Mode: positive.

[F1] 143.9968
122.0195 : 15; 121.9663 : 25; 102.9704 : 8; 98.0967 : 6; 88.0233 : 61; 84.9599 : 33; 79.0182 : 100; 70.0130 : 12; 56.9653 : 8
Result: Likely inorganic or metal-containing ion. This scan alone may not settle the call. Confidence 0.78. It comes off at 3.9 min.

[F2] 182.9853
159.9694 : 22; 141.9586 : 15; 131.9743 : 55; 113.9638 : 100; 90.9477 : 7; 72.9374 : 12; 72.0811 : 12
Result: Likely inorganic or metal-containing ion. Confidence 0.80. It comes off at 3.5 min.

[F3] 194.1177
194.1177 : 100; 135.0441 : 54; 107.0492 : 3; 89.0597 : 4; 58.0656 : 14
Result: [M]+ of C11H16NO2; best candidate, uncertain: (4-carboxyphenyl)methyl-trimethylazanium, C[N+](C)(C)Cc1ccc(C(=O)O)cc1. Confidence 0.58. It comes off at 3.5 min.
Assigned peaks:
- 58.0656 C3H8N+
- 107.0492 C7H7O+ loss of C4H9NO
- 135.0441 C8H7O2+ loss of C3H9N
- 194.1177 C11H16NO2+ (precursor)
Candidates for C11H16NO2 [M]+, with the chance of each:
- (4-carboxyphenyl)methyl-trimethylazanium, C[N+](C)(C)Cc1ccc(C(=O)O)cc1 (58%)
- (3-carboxyphenyl)methyl-trimethylazanium, C[N+](C)(C)Cc1cccc(C(=O)O)c1 (6%)
- none of these (36%)

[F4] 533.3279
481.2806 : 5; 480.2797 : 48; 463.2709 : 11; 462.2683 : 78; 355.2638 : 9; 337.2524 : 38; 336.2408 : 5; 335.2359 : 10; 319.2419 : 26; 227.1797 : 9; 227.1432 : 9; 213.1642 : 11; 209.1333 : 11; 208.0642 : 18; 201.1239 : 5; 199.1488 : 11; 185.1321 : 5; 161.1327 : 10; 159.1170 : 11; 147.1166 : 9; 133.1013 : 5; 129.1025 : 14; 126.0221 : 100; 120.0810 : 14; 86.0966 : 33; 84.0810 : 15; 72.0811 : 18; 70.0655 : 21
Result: [M+NH4]+ of C26H45NO7S; a weak lead is taurohyocholic acid, CC(CCC(=O)NCCS(=O)(=O)O)C1CCC2C3C(O)C(O)C4CC(O)CCC4(C)C3CCC12C or something close to it. Confidence 0.66. It comes off at 3.6 min.
Assigned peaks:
- 70.0655 C4H8N+
- 72.0811 C4H10N+
- 84.0810 C5H10N+
- 86.0966 C5H12N+
- 120.0810 C8H10N+
- 126.0221 C2H8NO3S+
- 129.1025 C6H13N2O+
- 133.1013 C10H13+
- 147.1166 C11H15+
- 159.1170 C12H15+
- 161.1327 C12H17+
- 185.1321 C14H17+
- 199.1488 C15H19+
- 201.1239 C9H17N2O3+
- 208.0642 C7H14NO4S+
- 209.1333 C16H17+
- 213.1642 C16H21+
- 227.1432 C16H19O+
- 227.1797 C17H23+
- 355.2638 C24H35O2+
- 462.2683 C26H40NO4S+ loss of H9NO3
- 480.2797 C26H42NO5S+ loss of 2 H2O + NH3
Candidates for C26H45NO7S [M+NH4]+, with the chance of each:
- taurohyocholic acid, CC(CCC(=O)NCCS(=O)(=O)O)C1CCC2C3C(O)C(O)C4CC(O)CCC4(C)C3CCC12C (19%)
- CC(CCC(=O)NCCS(=O)(=O)O)C1CCC2C3(O)CCC4CC(O)CCC4(C)C3CC(O)C12C (9%)
- none of these (72%)

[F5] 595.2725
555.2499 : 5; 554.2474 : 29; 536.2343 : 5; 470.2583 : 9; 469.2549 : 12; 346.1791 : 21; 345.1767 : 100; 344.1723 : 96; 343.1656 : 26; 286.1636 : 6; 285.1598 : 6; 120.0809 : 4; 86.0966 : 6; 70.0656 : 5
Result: Tentative composition C26H47N2O9S2+. Another ion of the same compound would help confirm this. Confidence 0.77. It comes off at 3.8 min.
Assigned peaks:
- 70.0656 C4H8N+
- 86.0966 C5H12N+
- 120.0809 C8H10N+
- 285.1598 C17H21N2O2+
- 286.1636 C18H24NS+
- 344.1723 C17H30NO2S2+
- 470.2583 C24H40NO6S+
- 536.2343 C24H42NO8S2+ loss of C2H5NO
- 554.2474 C24H44NO9S2+ loss of C2H3N

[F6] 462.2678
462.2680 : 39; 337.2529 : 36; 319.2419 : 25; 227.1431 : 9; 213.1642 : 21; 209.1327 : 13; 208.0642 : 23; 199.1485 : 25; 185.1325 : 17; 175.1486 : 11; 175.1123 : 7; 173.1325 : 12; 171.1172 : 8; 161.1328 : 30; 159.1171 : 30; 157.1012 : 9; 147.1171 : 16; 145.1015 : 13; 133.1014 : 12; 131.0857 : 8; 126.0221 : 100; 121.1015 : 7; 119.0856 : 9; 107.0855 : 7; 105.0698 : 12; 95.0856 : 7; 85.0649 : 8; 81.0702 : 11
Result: Tentative composition C26H40NO4S+. Confidence 0.64. It comes off at 3.6 min.
Assigned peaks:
- 81.0702 C6H9+
- 85.0649 C5H9O+
- 95.0856 C7H11+
- 105.0698 C8H9+
- 107.0855 C8H11+
- 119.0856 C9H11+
- 121.1015 C9H13+
- 126.0221 C2H8NO3S+
- 131.0857 C10H11+
- 133.1014 C10H13+
- 145.1015 C11H13+
- 147.1171 C11H15+
- 157.1012 C12H13+
- 159.1171 C12H15+
- 161.1328 C12H17+
- 171.1172 C13H15+
- 173.1325 C13H17+
- 175.1123 C12H15O+
- 175.1486 C13H19+
- 185.1325 C14H17+
- 199.1485 C15H19+
- 208.0642 C7H14NO4S+
- 209.1327 C16H17+
- 213.1642 C16H21+
- 227.1431 C16H19O+
- 319.2419 C24H31+
- 337.2529 C24H33O+
- 462.2680 C26H40NO4S+ (precursor)

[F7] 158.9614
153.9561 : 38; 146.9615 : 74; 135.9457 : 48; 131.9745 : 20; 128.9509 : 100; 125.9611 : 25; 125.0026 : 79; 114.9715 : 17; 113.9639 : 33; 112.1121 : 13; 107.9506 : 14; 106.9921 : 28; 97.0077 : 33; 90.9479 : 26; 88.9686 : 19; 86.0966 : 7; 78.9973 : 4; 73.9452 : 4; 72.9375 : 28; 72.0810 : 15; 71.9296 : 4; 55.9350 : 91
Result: Likely inorganic or metal-containing ion. Confidence 0.80. It comes off at 3.6 min.

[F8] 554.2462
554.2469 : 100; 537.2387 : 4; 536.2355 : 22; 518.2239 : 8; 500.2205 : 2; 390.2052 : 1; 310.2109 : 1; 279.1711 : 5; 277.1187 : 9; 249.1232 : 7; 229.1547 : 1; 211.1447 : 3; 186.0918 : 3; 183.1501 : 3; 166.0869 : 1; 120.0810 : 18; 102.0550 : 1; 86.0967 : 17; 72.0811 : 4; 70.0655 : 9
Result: Neutral losses: H2O to 536.2355, 2 H2O to 518.2239. Small ions: 120.0810 C8H10N+, 102.0550 C4H8NO2+, 86.0967 C5H12N+, 72.0811 C4H10N+, 70.0655 C4H8N+. No confident formula. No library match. It comes off at 3.8 min.

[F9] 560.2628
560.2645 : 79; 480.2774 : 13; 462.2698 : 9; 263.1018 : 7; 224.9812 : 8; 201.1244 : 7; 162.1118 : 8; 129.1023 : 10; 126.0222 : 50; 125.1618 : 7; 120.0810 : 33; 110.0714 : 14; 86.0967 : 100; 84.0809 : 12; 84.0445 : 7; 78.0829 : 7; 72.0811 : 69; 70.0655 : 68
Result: Small ions: 129.1023 C6H13N2O+, 120.0810 C8H10N+, 110.0714 C5H8N3+, 86.0967 C5H12N+, 84.0809 C5H10N+, 84.0445 C4H6NO+, 72.0811 C4H10N+, 70.0655 C4H8N+. No confident formula. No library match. It comes off at 3.8 min.

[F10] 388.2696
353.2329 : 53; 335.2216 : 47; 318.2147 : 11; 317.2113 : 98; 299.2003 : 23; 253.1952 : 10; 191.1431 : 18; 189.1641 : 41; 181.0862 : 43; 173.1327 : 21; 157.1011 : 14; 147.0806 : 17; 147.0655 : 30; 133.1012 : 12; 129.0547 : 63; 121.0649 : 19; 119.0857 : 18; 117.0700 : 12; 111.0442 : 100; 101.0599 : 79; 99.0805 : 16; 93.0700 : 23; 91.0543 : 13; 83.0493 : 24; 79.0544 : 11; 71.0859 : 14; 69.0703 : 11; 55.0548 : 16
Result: [M+NH4]+ of C20H34O6; best candidate, uncertain: 6-keto-PGF1a, CCCCCC(O)C=CC1C(O)CC(O)C1CC(=O)CCCCC(=O)O. Confidence 0.60. It comes off at 3.9 min.
Assigned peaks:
- 55.0548 C4H7+
- 69.0703 C5H9+
- 71.0859 C5H11+
- 79.0544 C6H7+
- 83.0493 C5H7O+
- 91.0543 C7H7+
- 93.0700 C7H9+
- 99.0805 C6H11O+
- 101.0599 C5H9O2+
- 111.0442 C6H7O2+
- 117.0700 C9H9+
- 119.0857 C9H11+
- 121.0649 C8H9O+
- 129.0547 C6H9O3+
- 133.1012 C10H13+
- 147.0655 C6H11O4+
- 147.0806 C10H11O+
- 157.1011 C12H13+
- 173.1327 C13H17+
- 181.0862 C10H13O3+
- 189.1641 C14H21+
- 191.1431 C13H19O+
- 253.1952 C19H25+
- 299.2003 C20H27O2+ loss of H11NO4
- 317.2113 C20H29O3+ loss of H9NO3
- 335.2216 C20H31O4+ loss of 2 H2O + NH3
- 353.2329 C20H33O5+ loss of H2O + NH3
Candidates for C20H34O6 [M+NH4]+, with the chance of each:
- 6-keto-PGF1a, CCCCCC(O)C=CC1C(O)CC(O)C1CC(=O)CCCCC(=O)O (60%)
- CCCCCC(O)C=CC1C(O)CC2OC(C(O)CCCC(=O)O)CC21 (5%)
- CCCCCC=CCC(O)C=CC(O)C1CC(O)C(CCCC(=O)O)O1 (4%)
- none of these (31%)

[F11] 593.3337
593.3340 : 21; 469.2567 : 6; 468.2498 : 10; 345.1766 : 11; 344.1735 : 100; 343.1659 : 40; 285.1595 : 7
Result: Ion C33H45N4O6+, likely [M+H]+ of C33H44N4O6; structure open. Confidence 0.74. It comes off at 3.8 min.
Assigned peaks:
- 285.1595 C17H21N2O2+
- 343.1659 C19H23N2O4+
- 344.1735 C19H24N2O4+•
- 468.2498 C26H34N3O5+
- 593.3340 C33H45N4O6+ (precursor)
Candidates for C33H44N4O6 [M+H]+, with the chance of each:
- CCC1=C(C)C(Cc2[nH]c(C=C3N=C(CC4NC(=O)C(C)C4CC)C(C)=C3CCC(=O)O)c(CCC(=O)O)c2C)NC1=O (in silico) (16%)
- none of these (84%)

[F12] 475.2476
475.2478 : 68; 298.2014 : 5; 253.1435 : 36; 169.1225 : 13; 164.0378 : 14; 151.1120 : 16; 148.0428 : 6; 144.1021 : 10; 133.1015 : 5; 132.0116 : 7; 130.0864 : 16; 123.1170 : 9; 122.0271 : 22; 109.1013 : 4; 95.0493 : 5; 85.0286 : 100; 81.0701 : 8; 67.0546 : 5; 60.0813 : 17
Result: Ion C22H39N2O7S+, likely [M+H]+ of C22H38N2O7S; structure open. Confidence 0.79. It comes off at 3.8 min.
Assigned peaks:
- 60.0813 C3H10N+
- 67.0546 C5H7+
- 81.0701 C6H9+
- 85.0286 C4H5O2+
- 95.0493 C6H7O+
- 109.1013 C8H13+
- 122.0271 C3H8NO2S+
- 123.1170 C9H15+
- 130.0864 C6H12NO2+
- 132.0116 C4H6NO2S+
- 133.1015 C10H13+
- 144.1021 C7H14NO2+
- 148.0428 C5H10NO2S+
- 151.1120 C10H15O+
- 164.0378 C5H10NO3S+
- 169.1225 C10H17O2+
- 253.1435 C14H21O4+
- 298.2014 C16H28NO4+
- 475.2478 C22H39N2O7S+ (precursor)
Candidates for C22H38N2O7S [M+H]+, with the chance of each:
- CCCCCC=CC(CC(=O)OC(CC(=O)[O-])C[N+](C)(C)C)SCC(NC(C)=O)C(=O)O (in silico) (15%)
- none of these (85%)

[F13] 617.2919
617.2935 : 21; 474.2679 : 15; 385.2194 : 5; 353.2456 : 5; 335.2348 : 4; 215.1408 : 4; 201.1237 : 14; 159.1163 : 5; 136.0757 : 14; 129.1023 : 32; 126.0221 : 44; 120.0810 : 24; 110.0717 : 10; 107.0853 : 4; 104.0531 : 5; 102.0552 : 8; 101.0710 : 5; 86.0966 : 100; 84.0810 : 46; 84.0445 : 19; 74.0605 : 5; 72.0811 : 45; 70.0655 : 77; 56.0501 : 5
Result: Small ions: 136.0757 C8H10NO+, 129.1023 C6H13N2O+, 120.0810 C8H10N+, 102.0552 C4H8NO2+, 86.0966 C5H12N+, 84.0810 C5H10N+, 84.0445 C4H6NO+, 72.0811 C4H10N+, 70.0655 C4H8N+. No confident formula. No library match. It comes off at 3.6 min.

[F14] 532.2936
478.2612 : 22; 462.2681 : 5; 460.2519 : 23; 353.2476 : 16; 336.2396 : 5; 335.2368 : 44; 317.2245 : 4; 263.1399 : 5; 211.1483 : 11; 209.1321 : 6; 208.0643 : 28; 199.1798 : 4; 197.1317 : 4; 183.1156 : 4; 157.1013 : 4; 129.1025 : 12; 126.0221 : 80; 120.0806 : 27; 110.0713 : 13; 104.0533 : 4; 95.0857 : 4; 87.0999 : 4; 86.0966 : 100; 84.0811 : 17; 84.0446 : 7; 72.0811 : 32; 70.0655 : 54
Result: Ion C26H46NO8S+, likely [M+H]+ of C26H45NO8S; structure open. This scan alone may not settle the call. Confidence 0.87. It comes off at 3.5 min.
Assigned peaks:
- 70.0655 C4H8N+
- 72.0811 C4H10N+
- 84.0446 C4H6NO+
- 84.0811 C5H10N+
- 86.0966 C5H12N+
- 95.0857 C7H11+
- 104.0533 C4H10NS+
- 120.0806 C8H10N+
- 126.0221 C2H8NO3S+
- 157.1013 C12H13+
- 197.1317 C15H17+
- 208.0643 C7H14NO4S+
- 209.1321 C16H17+
- 211.1483 C16H19+
- 335.2368 C24H31O+
- 353.2476 C24H33O2+
- 460.2519 C26H38NO4S+ loss of H8O4
- 478.2612 C26H40NO5S+ loss of 3 H2O
Candidates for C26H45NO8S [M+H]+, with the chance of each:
- CC(CCC(=O)NCCS(=O)(=O)O)C1CCC2(O)C3C(O)CC4CC(O)CC(O)C4(C)C3CCC12C (4%)
- CC(CCC(=O)NCCS(=O)(=O)O)C1CCC2C3C(O)C(O)C4CC(O)CCC4(C)C3CC(O)C12C (in silico) (3%)
- CC(CCC(=O)NCCS(=O)(=O)O)C1C(O)CC2C3C(O)C(O)C4CC(O)CCC4(C)C3CCC21C (in silico) (3%)
- none of these (90%)

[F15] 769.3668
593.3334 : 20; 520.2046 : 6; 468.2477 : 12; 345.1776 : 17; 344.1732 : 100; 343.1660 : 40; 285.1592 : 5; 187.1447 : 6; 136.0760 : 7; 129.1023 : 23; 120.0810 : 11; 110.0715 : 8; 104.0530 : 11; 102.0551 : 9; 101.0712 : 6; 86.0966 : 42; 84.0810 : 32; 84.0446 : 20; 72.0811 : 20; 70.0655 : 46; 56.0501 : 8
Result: Neutral losses: C6H8O6 to 593.3334. Small ions: 136.0760 C8H10NO+, 129.1023 C6H13N2O+, 120.0810 C8H10N+, 110.0715 C5H8N3+, 102.0551 C4H8NO2+, 101.0712 C4H9N2O+, 86.0966 C5H12N+, 84.0810 C5H10N+, 84.0446 C4H6NO+, 72.0811 C4H10N+, 70.0655 C4H8N+, 56.0501 C3H6N+. No confident formula. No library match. It comes off at 3.7 min.

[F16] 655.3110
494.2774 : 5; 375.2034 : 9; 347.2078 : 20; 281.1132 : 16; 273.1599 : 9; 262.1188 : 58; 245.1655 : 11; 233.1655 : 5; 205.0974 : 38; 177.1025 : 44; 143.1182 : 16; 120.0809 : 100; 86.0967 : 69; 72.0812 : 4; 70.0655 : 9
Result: [M+H]+ of C32H42N6O9; a weak lead is CC(C)CC(NC(=O)CNC(=O)C(Cc1ccccc1)NC(=O)CN)C(=O)NC(Cc1ccccc1)C(=O)NC(CC(=O)O)C(=O)O or something close to it. Confidence 0.52. It comes off at 3.7 min.
Assigned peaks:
- 70.0655 C4H8N+
- 72.0812 C4H10N+
- 86.0967 C5H12N+
- 120.0809 C8H10N+
- 143.1182 C7H15N2O+
- 177.1025 C10H13N2O+
- 205.0974 C11H13N2O2+
- 233.1655 C14H21N2O+
- 245.1655 C15H21N2O+
- 262.1188 C13H16N3O3+
- 273.1599 C16H21N2O2+
- 281.1132 C13H17N2O5+
Candidates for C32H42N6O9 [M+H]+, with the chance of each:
- CC(C)CC(NC(=O)CNC(=O)C(Cc1ccccc1)NC(=O)CN)C(=O)NC(Cc1ccccc1)C(=O)NC(CC(=O)O)C(=O)O (35%)
- CCC(C)C(NC(=O)CNC(=O)C(Cc1ccccc1)NC(=O)CN)C(=O)NC(Cc1ccccc1)C(=O)NC(CC(=O)O)C(=O)O (in silico) (3%)
- none of these (62%)

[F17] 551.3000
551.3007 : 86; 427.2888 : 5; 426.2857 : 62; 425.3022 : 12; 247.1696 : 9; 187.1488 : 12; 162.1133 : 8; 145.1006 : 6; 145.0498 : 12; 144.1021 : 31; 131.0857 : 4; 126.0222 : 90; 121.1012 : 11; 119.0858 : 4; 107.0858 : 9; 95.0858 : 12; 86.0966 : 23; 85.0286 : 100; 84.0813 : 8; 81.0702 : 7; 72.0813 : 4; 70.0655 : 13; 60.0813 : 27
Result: Small ions: 162.1133 C7H16NO3+, 145.0498 C6H9O4+, 144.1021 C7H14NO2+, 121.1012 C9H13+, 107.0858 C8H11+, 95.0858 C7H11+, 86.0966 C5H12N+, 85.0286 C4H5O2+, 84.0813 C5H10N+, 81.0702 C6H9+, 70.0655 C4H8N+, 60.0813 C3H10N+. Formula candidates: C25H47N2O9S+, score 0.10. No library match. It comes off at 3.7 min.

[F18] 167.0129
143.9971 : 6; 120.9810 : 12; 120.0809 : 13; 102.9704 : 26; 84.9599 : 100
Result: Probably not a sample metabolite as such: calcium adduct ion, CaC5H7N2O2+. Confidence 0.86. It comes off at 3.6 min.

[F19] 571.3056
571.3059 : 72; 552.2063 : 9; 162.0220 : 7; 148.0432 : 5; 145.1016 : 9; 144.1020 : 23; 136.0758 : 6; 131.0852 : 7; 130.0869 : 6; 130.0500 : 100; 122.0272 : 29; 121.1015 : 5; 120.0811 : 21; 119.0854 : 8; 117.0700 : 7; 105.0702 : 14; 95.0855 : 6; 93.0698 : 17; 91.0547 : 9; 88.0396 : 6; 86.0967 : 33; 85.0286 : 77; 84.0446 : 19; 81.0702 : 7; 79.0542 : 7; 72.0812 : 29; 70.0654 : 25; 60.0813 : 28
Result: Tentative composition C26H48N2NaO8S+. Another ion of the same compound would help confirm this. Confidence 0.82. It comes off at 3.9 min.
Assigned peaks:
- 60.0813 C3H10N+
- 70.0654 C4H8N+
- 72.0812 C4H10N+
- 79.0542 C6H7+
- 81.0702 C6H9+
- 84.0446 C4H6NO+
- 85.0286 C4H5O2+
- 86.0967 C5H12N+
- 88.0396 C3H6NO2+
- 91.0547 C7H7+
- 93.0698 C7H9+
- 95.0855 C7H11+
- 105.0702 C8H9+
- 117.0700 C9H9+
- 119.0854 C9H11+
- 120.0811 C8H10N+
- 121.1015 C9H13+
- 122.0272 C3H8NO2S+
- 130.0500 C5H8NO3+
- 130.0869 C6H12NO2+
- 131.0852 C10H11+
- 136.0758 C8H10NO+
- 144.1020 C7H14NO2+
- 145.1016 C11H13+
- 148.0432 C5H10NO2S+
- 162.0220 C5H8NO3S+
- 571.3059 C26H48N2NaO8S+ (precursor)
